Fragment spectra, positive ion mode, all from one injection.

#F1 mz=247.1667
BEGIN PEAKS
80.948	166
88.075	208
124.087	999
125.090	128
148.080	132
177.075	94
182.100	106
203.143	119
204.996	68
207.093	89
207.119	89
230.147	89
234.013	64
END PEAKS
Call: Best ion formula, uncertain: C12H19N6+. This scan alone may not settle the call. RT = 9.0 min.
Peak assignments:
  m/z 124.087 C6H10N3+

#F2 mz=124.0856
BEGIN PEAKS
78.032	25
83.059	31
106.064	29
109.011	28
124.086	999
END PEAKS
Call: The ion is C6H10N3+. This scan alone may not settle the call. RT = 9.1 min

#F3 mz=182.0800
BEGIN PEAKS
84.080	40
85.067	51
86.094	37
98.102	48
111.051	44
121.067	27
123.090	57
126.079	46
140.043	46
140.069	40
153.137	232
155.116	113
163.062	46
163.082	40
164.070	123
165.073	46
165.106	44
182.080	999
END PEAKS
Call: Best ion formula, uncertain: C9H12NO3+. This scan alone may not settle the call. RT = 9.1 min

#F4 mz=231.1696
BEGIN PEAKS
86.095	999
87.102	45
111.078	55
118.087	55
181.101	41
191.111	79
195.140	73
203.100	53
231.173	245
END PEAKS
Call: Ion C11H23N2O3+, likely [M+H]+ of C11H22N2O3; structure open. This scan alone may not settle the call. RT = 9.3 min.
Chance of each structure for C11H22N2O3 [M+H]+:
  CCCCNCC(=O)NC(C(=O)O)C(C)C 30%
  Leucylvaline, CC(C)CC(N)C(=O)NC(C(=O)O)C(C)C 11%
  H-Ile-Val-OH, CCC(C)C(N)C(=O)NC(C(=O)O)C(C)C 6%
  Valylleucine, CC(C)CC(NC(=O)C(N)C(C)C)C(=O)O 4%
  something else 49%
Peak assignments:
  m/z 86.095 C5H12N+
  m/z 118.087 C5H12NO2+

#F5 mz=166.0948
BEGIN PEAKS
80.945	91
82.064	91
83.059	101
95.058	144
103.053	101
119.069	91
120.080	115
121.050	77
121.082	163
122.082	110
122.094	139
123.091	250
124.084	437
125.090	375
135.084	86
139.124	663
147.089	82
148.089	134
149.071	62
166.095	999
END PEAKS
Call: Mass differences fit C2H2O to 124.084. Fragments with one fitting formula: 119.069 C5H11O3+. No formula scored well. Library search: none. RT = 9.3 min

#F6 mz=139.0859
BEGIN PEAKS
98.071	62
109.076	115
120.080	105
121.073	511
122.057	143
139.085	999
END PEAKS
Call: The ion is C7H11N2O+. This scan alone may not settle the call. RT = 9.4 min

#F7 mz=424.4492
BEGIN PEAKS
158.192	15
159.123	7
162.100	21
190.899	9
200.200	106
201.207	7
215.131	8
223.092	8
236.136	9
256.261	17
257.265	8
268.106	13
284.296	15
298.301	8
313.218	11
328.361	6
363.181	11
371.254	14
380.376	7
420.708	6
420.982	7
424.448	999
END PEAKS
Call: Ion C28H58NO+, likely [M+H]+ of C28H57NO; structure open. RT = 9.4 min.
Chance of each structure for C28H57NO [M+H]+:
  N-hexadecyldodecanamide, CCCCCCCCCCCCCCCCNC(=O)CCCCCCCCCCC 44%
  N-decyloctadecanamide, CCCCCCCCCCCCCCCCCC(=O)NCCCCCCCCCC 11%
  N-dodecylhexadecanamide, CCCCCCCCCCCCCCCC(=O)NCCCCCCCCCCCC 9%
  N-decyl-16-methylheptadecanamide, CCCCCCCCCCNC(=O)CCCCCCCCCCCCCCC(C)C 5%
  something else 31%
Peak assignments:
  m/z 200.200 C12H26NO+
  m/z 256.261 C16H34NO+
  m/z 284.296 C18H38NO+
  m/z 424.448 precursor

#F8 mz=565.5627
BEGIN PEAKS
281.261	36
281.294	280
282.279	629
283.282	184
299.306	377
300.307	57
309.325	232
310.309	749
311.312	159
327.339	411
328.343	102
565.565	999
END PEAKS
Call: Likely N-[2-(hexadecanoylamino)ethyl]octadecanamide, CCCCCCCCCCCCCCCCCC(=O)NCCNC(=O)CCCCCCCCCCCCCCC or a close isomer (C36H72N2O2, [M+H]+). Likely class: Fatty Acyls. RT = 9.4 min.
Chance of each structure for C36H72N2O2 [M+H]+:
  N-[2-(hexadecanoylamino)ethyl]octadecanamide, CCCCCCCCCCCCCCCCCC(=O)NCCNC(=O)CCCCCCCCCCCCCCC 73%
  something else 27%
Peak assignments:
  m/z 281.261 C17H33N2O+
  m/z 281.294 C18H37N2+
  m/z 282.279 C18H36NO+
  m/z 299.306 C18H39N2O+
  m/z 309.325 C20H41N2+
  m/z 310.309 C20H40NO+
  m/z 327.339 C20H43N2O+
  m/z 565.565 precursor

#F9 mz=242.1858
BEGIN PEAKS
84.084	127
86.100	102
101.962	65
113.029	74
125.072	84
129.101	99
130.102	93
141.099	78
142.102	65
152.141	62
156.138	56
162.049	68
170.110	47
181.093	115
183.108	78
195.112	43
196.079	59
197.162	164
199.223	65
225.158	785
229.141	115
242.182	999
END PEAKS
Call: Mass differences fit NH3 to 225.158, CH3NO to 197.162. Tentative formulas, best first: C12H24N3O2+ (score 0.60, explains 34%). If right, neutral C12H23N3O2, [M+H]+. If C12H24N3O2+: fragments: 225.158 C12H21N2O2+, 197.162 C11H21N2O+, 156.138 C9H18NO+, 129.101 C6H13N2O+, 125.072 C6H9N2O+. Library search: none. RT = 9.4 min

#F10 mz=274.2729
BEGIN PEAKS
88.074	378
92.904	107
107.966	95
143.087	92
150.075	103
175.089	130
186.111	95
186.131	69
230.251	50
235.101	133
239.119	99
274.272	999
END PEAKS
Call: The ion is C16H36NO2+. This scan alone may not settle the call. RT = 9.5 min

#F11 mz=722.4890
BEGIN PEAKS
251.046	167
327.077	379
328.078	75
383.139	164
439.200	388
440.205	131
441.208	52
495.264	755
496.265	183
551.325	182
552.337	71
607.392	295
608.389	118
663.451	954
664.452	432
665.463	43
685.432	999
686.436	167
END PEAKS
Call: Best ion formula, uncertain: C44H69NO5P+. RT = 9.5 min.
Peak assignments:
  m/z 439.200 C26H32O4P+
  m/z 495.264 C30H40O4P+
  m/z 551.325 C34H48O4P+
  m/z 607.392 C38H56O4P+
  m/z 608.389 C37H55NO4P+
  m/z 663.451 C42H64O4P+ loss of C2H5NO
  m/z 665.463 C42H66O4P+ loss of C2H3NO

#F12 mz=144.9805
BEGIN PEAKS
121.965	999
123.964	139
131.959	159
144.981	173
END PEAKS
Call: Reads as inorganic or metal-containing ion. RT = 9.6 min

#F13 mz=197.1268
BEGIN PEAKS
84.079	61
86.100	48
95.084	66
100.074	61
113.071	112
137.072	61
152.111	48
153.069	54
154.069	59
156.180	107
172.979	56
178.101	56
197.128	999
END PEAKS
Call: Best ion formula, uncertain: C10H17N2O2+. This scan alone may not settle the call. RT = 9.6 min

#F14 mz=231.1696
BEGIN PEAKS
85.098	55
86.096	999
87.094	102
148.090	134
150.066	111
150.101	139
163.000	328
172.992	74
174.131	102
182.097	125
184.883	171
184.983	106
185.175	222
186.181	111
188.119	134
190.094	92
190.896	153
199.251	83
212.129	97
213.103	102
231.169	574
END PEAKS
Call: Best ion formula, uncertain: C11H23N2O3+. This scan alone may not settle the call. RT = 9.9 min

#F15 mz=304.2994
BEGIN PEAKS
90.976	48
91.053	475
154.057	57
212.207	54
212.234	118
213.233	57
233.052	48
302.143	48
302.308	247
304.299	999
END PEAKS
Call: The ion is C21H38N+. This scan alone may not settle the call. RT = 9.9 min

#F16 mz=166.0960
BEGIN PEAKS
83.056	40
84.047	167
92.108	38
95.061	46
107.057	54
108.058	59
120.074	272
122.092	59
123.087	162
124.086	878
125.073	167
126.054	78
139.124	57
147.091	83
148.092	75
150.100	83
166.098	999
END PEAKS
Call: Best ion formula, uncertain: C8H12N3O+. This scan alone may not settle the call. RT = 9.9 min.
Chance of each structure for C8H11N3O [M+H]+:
  N-(2,5-dimethylpyrimidin-4-yl)acetamide, CC(=O)Nc1nc(C)ncc1C (in silico) 5%
  N-(2,6-dimethylpyrimidin-4-yl)acetamide, CC(=O)Nc1cc(C)nc(C)n1 (in silico) 4%
  N-(4,6-dimethylpyrimidin-2-yl)acetamide, CC(=O)Nc1nc(C)cc(C)n1 4%
  something else 87%
Peak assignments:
  m/z 95.061 C5H7N2+ loss of C3H5NO
  m/z 124.086 C6H10N3+ loss of C2H2O
  m/z 166.098 precursor

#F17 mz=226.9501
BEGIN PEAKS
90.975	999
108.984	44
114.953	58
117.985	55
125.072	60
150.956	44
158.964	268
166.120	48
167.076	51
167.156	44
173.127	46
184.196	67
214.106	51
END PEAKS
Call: Probably not a sample metabolite as such: salt cluster ion, C3HO4F3Na3+. This scan alone may not settle the call. RT = 9.9 min

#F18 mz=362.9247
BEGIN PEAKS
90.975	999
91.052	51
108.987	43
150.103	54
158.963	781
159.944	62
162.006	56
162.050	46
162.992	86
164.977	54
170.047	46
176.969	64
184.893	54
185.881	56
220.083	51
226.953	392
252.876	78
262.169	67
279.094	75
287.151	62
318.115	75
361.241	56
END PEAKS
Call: Reads as inorganic or metal-containing ion. RT = 10.0 min

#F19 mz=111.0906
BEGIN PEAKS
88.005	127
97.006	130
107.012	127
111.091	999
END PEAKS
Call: Best ion formula, uncertain: C6H11N2+. This scan alone may not settle the call. RT = 10.0 min

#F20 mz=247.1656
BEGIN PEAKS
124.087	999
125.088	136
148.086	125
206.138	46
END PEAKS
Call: Best ion formula, uncertain: C12H19N6+. RT = 10.0 min.
Peak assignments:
  m/z 124.087 C6H10N3+
  m/z 148.086 C8H10N3+ loss of C4H9N3
  m/z 206.138 C10H16N5+ loss of C2H3N

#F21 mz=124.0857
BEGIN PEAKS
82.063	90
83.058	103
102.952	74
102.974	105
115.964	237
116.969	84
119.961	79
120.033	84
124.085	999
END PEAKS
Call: Best ion formula, uncertain: C6H10N3+. This scan alone may not settle the call. RT = 10.0 min

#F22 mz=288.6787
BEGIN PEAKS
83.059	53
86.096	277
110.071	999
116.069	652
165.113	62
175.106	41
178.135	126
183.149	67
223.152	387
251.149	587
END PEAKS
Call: Fragments with one fitting formula: 86.096 C5H12N+. Possible markers: 86.096 (leucine or isoleucine immonium). No formula scored well. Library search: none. RT = 10.0 min

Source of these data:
Species: Escherichia coli
Acquired on: maXis 4G
Study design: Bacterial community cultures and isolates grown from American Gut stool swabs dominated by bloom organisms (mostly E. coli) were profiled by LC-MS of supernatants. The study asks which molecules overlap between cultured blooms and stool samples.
Extract: solid-phase extraction, methanol eluate
Material: culture supernatant
Medium: tryptic soy broth
Title: AMG Bloom Attack
